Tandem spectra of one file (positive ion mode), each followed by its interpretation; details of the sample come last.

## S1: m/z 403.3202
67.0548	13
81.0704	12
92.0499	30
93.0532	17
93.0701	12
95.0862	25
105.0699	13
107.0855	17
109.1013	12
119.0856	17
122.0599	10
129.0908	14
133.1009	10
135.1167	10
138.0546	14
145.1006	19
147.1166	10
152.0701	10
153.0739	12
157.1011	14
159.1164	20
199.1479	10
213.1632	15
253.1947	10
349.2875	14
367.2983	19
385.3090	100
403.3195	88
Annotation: The ion is C26H43O3+. Possibly formed in the source. Retention 372 s.

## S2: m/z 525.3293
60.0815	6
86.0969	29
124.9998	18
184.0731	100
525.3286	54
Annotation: Likely the lipid PC 16:1 (C24H46NO8P, [M+NH4]+). (p = 0.80). Retention 379 s.
Peaks:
  m/z 525.3286 C24H50N2O8P+ precursor
  m/z 184.0731 C5H15NO4P+
  m/z 124.9998 C2H6O4P+
  m/z 86.0969 C5H12N+
  m/z 60.0815 C3H10N+

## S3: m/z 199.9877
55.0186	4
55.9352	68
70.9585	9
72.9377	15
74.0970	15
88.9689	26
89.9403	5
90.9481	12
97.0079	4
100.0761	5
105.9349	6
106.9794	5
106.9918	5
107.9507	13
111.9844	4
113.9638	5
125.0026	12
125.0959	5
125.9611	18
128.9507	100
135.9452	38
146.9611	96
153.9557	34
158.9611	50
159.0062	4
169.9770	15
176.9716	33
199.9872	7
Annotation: Reads as inorganic or metal-containing ion. (p = 0.80). Retention 382 s.

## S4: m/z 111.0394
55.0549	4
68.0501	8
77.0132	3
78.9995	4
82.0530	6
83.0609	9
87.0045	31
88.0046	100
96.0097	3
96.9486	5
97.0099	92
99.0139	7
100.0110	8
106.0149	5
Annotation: Unassigned. Retention 379 s.

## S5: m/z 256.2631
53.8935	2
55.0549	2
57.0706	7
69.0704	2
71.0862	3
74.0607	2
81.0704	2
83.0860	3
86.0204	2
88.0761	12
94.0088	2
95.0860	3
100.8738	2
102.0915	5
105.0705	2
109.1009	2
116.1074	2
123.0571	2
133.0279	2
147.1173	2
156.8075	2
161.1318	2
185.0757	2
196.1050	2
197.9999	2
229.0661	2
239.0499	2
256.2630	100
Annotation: Likely Palmitamide, CCCCCCCCCCCCCCCC(N)=O or a close isomer (C16H33NO, [M+H]+). (p = 0.81). Retention 382 s.
Candidates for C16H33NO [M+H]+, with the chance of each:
  81% Palmitamide, CCCCCCCCCCCCCCCC(N)=O
  19% other
Peaks:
  m/z 256.2630 C16H34NO+ precursor
  m/z 116.1074 C6H14NO+
  m/z 109.1009 C8H13+
  m/z 102.0915 C5H12NO+
  m/z 95.0860 C7H11+
  m/z 88.0761 C4H10NO+
  m/z 83.0860 C6H11+
  m/z 81.0704 C6H9+
  m/z 74.0607 C3H8NO+
  m/z 71.0862 C5H11+
  m/z 69.0704 C5H9+
  m/z 57.0706 C4H9+
  m/z 55.0549 C4H7+

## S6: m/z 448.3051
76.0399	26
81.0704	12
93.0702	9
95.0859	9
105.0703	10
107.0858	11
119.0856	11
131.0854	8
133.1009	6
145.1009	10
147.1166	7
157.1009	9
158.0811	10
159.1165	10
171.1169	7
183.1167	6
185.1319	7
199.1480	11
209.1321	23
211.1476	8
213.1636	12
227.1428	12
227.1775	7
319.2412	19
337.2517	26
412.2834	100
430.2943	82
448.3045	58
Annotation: The ion is C26H42NO5+. Retention 387 s.

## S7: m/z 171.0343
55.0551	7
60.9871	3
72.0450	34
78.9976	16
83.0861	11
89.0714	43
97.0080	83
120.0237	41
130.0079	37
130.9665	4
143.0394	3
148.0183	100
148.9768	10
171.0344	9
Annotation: No confident match or formula. Retention 375 s.

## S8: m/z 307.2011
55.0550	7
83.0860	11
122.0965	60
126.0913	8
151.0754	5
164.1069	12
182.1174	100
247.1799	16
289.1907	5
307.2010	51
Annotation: Ion formula probably C17H27N2O3+. (p = 0.51). Retention 374 s.
Peaks:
  m/z 307.2010 C17H27N2O3+ precursor
  m/z 182.1174 C10H16NO2+
  m/z 164.1069 C10H14NO+
  m/z 151.0754 C9H11O2+
  m/z 126.0913 C7H12NO+
  m/z 122.0965 C8H12N+
  m/z 83.0860 C6H11+
  m/z 55.0550 C4H7+

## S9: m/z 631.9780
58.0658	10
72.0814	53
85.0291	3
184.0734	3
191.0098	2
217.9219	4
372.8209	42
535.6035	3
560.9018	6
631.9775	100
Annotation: Small ions: 85.0291 C4H5O2+, 72.0814 C4H10N+, 58.0658 C3H8N+. Retention 383 s.

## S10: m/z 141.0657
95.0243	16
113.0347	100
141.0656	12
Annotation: Tentatively ethyl 1H-imidazole-5-carboxylate, CCOC(=O)c1cnc[nH]1 (C6H8N2O2, [M+H]+). (p = 0.57). Retention 375 s.
Candidates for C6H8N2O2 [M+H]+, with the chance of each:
  57% ethyl 1H-imidazole-5-carboxylate, CCOC(=O)c1cnc[nH]1
  43% other
Peaks:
  m/z 141.0656 C6H9N2O2+ precursor
  m/z 113.0347 C4H5N2O2+ (loss of C2H4)
  m/z 95.0243 C4H3N2O+ (loss of C2H6O)

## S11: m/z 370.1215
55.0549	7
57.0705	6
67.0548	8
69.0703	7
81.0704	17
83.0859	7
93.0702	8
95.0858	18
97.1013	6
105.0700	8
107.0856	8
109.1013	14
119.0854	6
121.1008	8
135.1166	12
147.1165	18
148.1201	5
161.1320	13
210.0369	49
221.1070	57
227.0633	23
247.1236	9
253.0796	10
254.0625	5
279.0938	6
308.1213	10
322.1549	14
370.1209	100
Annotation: Likely formula C19H19N3O3S ([M+H]+, ion C19H20N3O3S+). A better scan would help confirm this. (p = 0.84). Retention 375 s.
Candidates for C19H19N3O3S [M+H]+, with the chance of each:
  15% O=C(O)C[N+]1([O-])CCN(C2=Nc3ccccc3Sc3ccccc32)CC1 (in silico)
  85% other
Peaks:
  m/z 370.1209 C19H20N3O3S+ precursor
  m/z 322.1549 C19H20N3O2+ (loss of OS)
  m/z 279.0938 C14H17NO3S+•
  m/z 253.0796 C15H13N2S+
  m/z 247.1236 C17H15N2+
  m/z 221.1070 C15H13N2+
  m/z 210.0369 C13H8NS+
  m/z 147.1165 C11H15+
  m/z 135.1166 C10H15+
  m/z 121.1008 C9H13+
  m/z 119.0854 C9H11+
  m/z 109.1013 C8H13+
  m/z 107.0856 C8H11+
  m/z 105.0700 C8H9+
  m/z 97.1013 C7H13+
  m/z 95.0858 C7H11+
  m/z 93.0702 C7H9+
  m/z 83.0859 C6H11+
  m/z 81.0704 C6H9+
  m/z 69.0703 C5H9+
  m/z 67.0548 C5H7+
  m/z 57.0705 C4H9+
  m/z 55.0549 C4H7+

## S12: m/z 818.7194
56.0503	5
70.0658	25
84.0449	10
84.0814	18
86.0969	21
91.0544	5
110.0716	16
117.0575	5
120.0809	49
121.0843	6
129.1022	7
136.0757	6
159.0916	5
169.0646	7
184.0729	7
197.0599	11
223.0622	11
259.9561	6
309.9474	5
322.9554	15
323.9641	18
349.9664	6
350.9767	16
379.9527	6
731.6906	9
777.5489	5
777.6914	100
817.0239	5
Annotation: The ion is C49H97NNaO6+. Another ion of the same compound would help confirm this. Retention 378 s.

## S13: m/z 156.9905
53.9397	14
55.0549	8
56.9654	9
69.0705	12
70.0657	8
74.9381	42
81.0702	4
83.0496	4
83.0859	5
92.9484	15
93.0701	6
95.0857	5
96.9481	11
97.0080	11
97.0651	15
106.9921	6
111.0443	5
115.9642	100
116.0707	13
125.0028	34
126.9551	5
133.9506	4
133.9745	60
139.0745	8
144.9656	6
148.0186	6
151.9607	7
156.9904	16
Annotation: Reads as inorganic or metal-containing ion. A better scan would help confirm this. (p = 0.78). Retention 382 s.

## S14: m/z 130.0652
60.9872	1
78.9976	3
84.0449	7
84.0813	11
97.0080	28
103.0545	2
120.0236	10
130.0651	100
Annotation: The ion is C9H8N+. Retention 375 s.

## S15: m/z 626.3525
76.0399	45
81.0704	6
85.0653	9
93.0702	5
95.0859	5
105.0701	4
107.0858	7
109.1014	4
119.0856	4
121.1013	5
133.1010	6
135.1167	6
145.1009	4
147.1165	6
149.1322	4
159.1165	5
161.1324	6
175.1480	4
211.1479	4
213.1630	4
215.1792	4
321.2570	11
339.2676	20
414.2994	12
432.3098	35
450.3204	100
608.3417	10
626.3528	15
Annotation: Tentatively Glycochenodeoxycholic acid 3-glucuronide, CC(CCC(=O)NCC(=O)O)C1CCC2C3C(O)CC4CC(OC5OC(C(=O)O)C(O)C(O)C5O)CCC4(C)C3CCC12C or a related isomer (C32H51NO11, [M+H]+). Likely class: Steroids and steroid derivatives. (p = 0.52). Retention 388 s.
Candidates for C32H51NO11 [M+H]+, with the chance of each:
  30% Glycochenodeoxycholic acid 3-glucuronide, CC(CCC(=O)NCC(=O)O)C1CCC2C3C(O)CC4CC(OC5OC(C(=O)O)C(O)C(O)C5O)CCC4(C)C3CCC12C
  4% CC(CCC(=O)NCC(=O)O)C1CCC2C3CCC4CC(OC5OC(C(=O)O)C(O)C(O)C5O)CCC4(C)C3CC(O)C12C (in silico)
  66% other
Peaks:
  m/z 626.3528 C32H52NO11+ precursor
  m/z 161.1324 C12H17+
  m/z 159.1165 C12H15+
  m/z 149.1322 C11H17+
  m/z 147.1165 C11H15+
  m/z 135.1167 C10H15+
  m/z 133.1010 C10H13+
  m/z 121.1013 C9H13+
  m/z 119.0856 C9H11+
  m/z 109.1014 C8H13+
  m/z 107.0858 C8H11+
  m/z 105.0701 C8H9+
  m/z 95.0859 C7H11+
  m/z 93.0702 C7H9+
  m/z 85.0653 C5H9O+
  m/z 81.0704 C6H9+
  m/z 76.0399 C2H6NO2+

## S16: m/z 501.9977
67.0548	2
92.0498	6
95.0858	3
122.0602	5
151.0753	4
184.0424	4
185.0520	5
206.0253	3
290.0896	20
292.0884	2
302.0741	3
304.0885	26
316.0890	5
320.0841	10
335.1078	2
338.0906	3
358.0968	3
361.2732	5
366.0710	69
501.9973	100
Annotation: Small ions: 122.0602 C7H8NO+, 92.0498 C6H6N+. Retention 373 s.

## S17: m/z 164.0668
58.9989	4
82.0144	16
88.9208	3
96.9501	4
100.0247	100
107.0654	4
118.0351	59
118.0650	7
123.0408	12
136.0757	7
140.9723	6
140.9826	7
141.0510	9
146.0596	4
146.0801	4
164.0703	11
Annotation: Likely magnesium adduct ion: MgC6H10N3O+. (p = 0.56). Retention 385 s.

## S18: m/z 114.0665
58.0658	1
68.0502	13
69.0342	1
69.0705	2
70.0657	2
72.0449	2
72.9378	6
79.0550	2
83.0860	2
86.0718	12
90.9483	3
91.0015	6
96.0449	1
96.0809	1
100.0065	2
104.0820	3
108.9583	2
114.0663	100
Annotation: The ion is C4H8N3O+. A better scan would help confirm this. Retention 377 s.

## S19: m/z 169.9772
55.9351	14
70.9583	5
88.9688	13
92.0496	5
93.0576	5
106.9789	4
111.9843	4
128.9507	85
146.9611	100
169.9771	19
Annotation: Reads as inorganic or metal-containing ion. (p = 0.80). Retention 379 s.

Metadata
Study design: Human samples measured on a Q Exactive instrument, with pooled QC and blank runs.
Run type: pooled QC
Method: Q Exactive
Project: data grenoble-08-06-2020-blabla
MassIVE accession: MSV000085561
